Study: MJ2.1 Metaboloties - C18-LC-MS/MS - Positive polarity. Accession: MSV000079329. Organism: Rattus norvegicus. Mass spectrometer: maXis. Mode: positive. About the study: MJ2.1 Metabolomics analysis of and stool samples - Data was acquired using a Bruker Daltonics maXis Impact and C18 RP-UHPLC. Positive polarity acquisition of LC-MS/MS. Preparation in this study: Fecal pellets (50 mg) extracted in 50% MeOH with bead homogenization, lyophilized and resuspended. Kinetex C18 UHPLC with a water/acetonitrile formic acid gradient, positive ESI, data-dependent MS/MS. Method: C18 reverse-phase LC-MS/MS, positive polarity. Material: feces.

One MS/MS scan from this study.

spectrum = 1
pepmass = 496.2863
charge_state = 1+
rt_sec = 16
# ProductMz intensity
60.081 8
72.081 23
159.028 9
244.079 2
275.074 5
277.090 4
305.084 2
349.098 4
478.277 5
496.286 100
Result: Neutral losses: H2O to 478.277. Small ions: 72.081 C4H10N+, 60.081 C3H10N+. Formula: undetermined. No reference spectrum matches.
